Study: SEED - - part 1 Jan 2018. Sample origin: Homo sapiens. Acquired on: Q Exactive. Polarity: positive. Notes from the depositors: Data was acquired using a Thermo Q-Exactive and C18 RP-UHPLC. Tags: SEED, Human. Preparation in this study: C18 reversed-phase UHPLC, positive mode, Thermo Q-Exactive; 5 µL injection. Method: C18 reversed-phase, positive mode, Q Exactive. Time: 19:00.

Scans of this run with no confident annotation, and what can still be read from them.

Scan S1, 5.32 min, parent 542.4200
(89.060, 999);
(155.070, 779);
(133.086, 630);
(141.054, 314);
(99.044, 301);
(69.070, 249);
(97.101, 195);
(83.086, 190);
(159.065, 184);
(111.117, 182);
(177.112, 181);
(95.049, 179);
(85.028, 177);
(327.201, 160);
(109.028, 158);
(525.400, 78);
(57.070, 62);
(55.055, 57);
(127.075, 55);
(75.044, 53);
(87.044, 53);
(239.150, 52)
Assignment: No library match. No formula scored well. By mass alone: 155.070 C8H11O3+, 133.086 C6H13O3+, 127.075 C7H11O2+, 111.117 C8H15+, 109.028 C6H5O2+, 99.044 C5H7O2+, 97.101 C7H13+, 95.049 C6H7O+, 89.060 C4H9O2+, 87.044 C4H7O2+, 85.028 C4H5O2+, 83.086 C6H11+, 75.044 C3H7O2+, 69.070 C5H9+, 57.070 C4H9+, 55.055 C4H7+. Commonly read as 133.086 (polyethylene glycol unit), 89.060 (polyethylene glycol unit), though other structures fit.

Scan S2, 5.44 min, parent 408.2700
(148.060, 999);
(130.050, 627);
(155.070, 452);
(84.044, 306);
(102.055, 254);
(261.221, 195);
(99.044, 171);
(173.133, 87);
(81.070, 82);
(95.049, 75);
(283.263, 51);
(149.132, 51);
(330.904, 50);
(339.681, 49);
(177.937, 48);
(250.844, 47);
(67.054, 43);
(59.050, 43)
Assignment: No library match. No formula scored well. By mass alone: 173.133 C13H17+, 155.070 C8H11O3+, 149.132 C11H17+, 130.050 C5H8NO3+, 102.055 C4H8NO2+, 99.044 C5H7O2+, 95.049 C6H7O+, 84.044 C4H6NO+, 81.070 C6H9+. Commonly read as 84.044 (glutamate or glutamine fragment), though other structures fit.

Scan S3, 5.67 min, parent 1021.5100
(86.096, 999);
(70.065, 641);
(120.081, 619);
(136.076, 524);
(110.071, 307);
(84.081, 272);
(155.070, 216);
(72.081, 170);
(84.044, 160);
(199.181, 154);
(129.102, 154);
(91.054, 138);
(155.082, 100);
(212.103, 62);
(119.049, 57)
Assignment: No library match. No formula scored well. By mass alone: 155.070 C8H11O3+, 136.076 C8H10NO+, 129.102 C6H13N2O+, 120.081 C8H10N+, 110.071 C5H8N3+, 91.054 C7H7+, 86.096 C5H12N+, 84.081 C5H10N+, 84.044 C4H6NO+, 72.081 C4H10N+, 70.065 C4H8N+. Commonly read as 136.076 (tyrosine immonium), 120.081 (phenylalanine immonium), 110.071 (histidine immonium), though other structures fit.

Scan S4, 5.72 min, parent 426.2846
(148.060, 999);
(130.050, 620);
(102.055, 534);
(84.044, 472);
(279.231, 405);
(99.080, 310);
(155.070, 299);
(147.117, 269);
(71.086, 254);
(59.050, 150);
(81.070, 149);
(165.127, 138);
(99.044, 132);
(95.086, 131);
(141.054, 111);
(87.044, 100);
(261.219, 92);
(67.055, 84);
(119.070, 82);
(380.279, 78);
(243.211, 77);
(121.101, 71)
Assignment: Ion C23H40NO6+, likely [M+H]+ of C23H39NO6; structure open.
Peak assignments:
- m/z 59.050 C3H7O+
- m/z 67.055 C5H7+
- m/z 71.086 C5H11+
- m/z 81.070 C6H9+
- m/z 84.044 C4H6NO+
- m/z 87.044 C4H7O2+
- m/z 95.086 C7H11+
- m/z 99.044 C5H7O2+
- m/z 99.080 C6H11O+
- m/z 102.055 C4H8NO2+
- m/z 119.070 C5H11O3+
- m/z 121.101 C9H13+
- m/z 130.050 C5H8NO3+
- m/z 141.054 C7H9O3+
- m/z 147.117 C11H15+
- m/z 148.060 C5H10NO4+
- m/z 155.070 C8H11O3+
- m/z 165.127 C11H17O+
- m/z 243.211 C18H27+
- m/z 279.231 C18H31O2+
- m/z 380.279 C22H38NO4+

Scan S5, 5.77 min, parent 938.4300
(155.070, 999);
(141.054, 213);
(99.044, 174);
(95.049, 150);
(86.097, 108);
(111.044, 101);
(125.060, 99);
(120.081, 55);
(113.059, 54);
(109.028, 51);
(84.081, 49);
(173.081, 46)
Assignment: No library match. No formula scored well. By mass alone: 155.070 C8H11O3+, 125.060 C7H9O2+, 120.081 C8H10N+, 109.028 C6H5O2+, 95.049 C6H7O+, 86.097 C5H12N+.

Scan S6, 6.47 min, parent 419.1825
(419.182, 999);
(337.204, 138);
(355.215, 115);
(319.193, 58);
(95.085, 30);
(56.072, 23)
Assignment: Composition C24H28NaO5+; not identified further. Another ion of the same compound would help confirm this.

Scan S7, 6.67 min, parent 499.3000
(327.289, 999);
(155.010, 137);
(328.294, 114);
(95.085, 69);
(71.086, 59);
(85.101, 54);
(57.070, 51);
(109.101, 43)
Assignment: A weak lead: LPG 17:0, C23H47O9P, [M+H]+.
Peak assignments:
- m/z 57.070 C4H9+
- m/z 71.086 C5H11+
- m/z 85.101 C6H13+
- m/z 95.085 C7H11+
- m/z 109.101 C8H13+
- m/z 155.010 C3H8O5P+
- m/z 327.289 C20H39O3+

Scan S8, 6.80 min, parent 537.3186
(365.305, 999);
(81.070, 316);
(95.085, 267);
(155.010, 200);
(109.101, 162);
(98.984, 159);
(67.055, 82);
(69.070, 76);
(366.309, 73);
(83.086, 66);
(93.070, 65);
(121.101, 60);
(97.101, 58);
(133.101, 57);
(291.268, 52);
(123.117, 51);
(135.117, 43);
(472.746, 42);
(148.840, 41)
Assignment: A weak lead: LPG 20:2, C26H49O9P, [M+H]+.
Peak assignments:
- m/z 67.055 C5H7+
- m/z 69.070 C5H9+
- m/z 81.070 C6H9+
- m/z 83.086 C6H11+
- m/z 93.070 C7H9+
- m/z 95.085 C7H11+
- m/z 97.101 C7H13+
- m/z 98.984 H4O4P+
- m/z 109.101 C8H13+
- m/z 121.101 C9H13+
- m/z 123.117 C9H15+
- m/z 133.101 C10H13+
- m/z 135.117 C10H15+
- m/z 155.010 C3H8O5P+
- m/z 291.268 C20H35O+
- m/z 365.305 C23H41O3+

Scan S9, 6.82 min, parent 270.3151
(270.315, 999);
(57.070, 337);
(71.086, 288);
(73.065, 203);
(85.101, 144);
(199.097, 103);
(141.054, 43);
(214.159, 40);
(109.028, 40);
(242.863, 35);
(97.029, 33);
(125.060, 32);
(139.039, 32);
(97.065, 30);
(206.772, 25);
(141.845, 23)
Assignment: Composition C18H40N+; not identified further. Class: Organonitrogen compounds. A better scan would help confirm this.
Peak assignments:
- m/z 57.070 C4H9+
- m/z 71.086 C5H11+
- m/z 85.101 C6H13+
- m/z 270.315 precursor

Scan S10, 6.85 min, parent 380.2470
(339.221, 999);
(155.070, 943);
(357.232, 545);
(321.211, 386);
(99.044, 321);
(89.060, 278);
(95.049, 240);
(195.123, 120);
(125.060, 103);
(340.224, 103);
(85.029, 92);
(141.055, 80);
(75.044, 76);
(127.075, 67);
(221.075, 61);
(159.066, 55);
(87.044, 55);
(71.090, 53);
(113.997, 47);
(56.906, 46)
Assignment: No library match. No formula scored well. By mass alone: 155.070 C8H11O3+, 141.055 C7H9O3+, 127.075 C7H11O2+, 125.060 C7H9O2+, 99.044 C5H7O2+, 95.049 C6H7O+, 89.060 C4H9O2+, 87.044 C4H7O2+, 85.029 C4H5O2+, 75.044 C3H7O2+. Commonly read as 89.060 (polyethylene glycol unit), though other structures fit.

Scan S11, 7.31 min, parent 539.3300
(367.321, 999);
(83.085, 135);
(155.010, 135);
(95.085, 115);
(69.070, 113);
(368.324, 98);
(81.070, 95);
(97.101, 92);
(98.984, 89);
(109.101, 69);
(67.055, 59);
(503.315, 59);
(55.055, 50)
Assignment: A weak lead: LPG 20:1, C26H51O9P, [M+H]+.
Peak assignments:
- m/z 55.055 C4H7+
- m/z 67.055 C5H7+
- m/z 69.070 C5H9+
- m/z 81.070 C6H9+
- m/z 83.085 C6H11+
- m/z 95.085 C7H11+
- m/z 97.101 C7H13+
- m/z 98.984 H4O4P+
- m/z 109.101 C8H13+
- m/z 155.010 C3H8O5P+
- m/z 367.321 C23H43O3+
- m/z 503.315 C26H48O7P+

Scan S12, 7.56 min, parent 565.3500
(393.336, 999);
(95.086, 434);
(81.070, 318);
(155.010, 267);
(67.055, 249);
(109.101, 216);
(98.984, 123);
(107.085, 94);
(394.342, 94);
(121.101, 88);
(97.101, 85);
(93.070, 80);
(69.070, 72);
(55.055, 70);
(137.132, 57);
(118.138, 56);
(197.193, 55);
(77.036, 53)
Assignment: A weak lead: LPG 22:2, C28H53O9P, [M+H]+.
Peak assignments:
- m/z 55.055 C4H7+
- m/z 67.055 C5H7+
- m/z 69.070 C5H9+
- m/z 81.070 C6H9+
- m/z 93.070 C7H9+
- m/z 95.086 C7H11+
- m/z 97.101 C7H13+
- m/z 98.984 H4O4P+
- m/z 107.085 C8H11+
- m/z 109.101 C8H13+
- m/z 121.101 C9H13+
- m/z 137.132 C10H17+
- m/z 155.010 C3H8O5P+
- m/z 393.336 C25H45O3+

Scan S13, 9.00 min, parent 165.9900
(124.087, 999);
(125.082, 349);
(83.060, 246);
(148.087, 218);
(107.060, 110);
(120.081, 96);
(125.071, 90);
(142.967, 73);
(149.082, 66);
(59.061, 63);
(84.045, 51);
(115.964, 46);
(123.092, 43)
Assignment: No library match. No formula scored well.

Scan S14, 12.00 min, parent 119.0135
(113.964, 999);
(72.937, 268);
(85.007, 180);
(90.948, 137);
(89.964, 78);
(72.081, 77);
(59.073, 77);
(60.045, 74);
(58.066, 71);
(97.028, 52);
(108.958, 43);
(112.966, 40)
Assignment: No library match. No formula scored well.
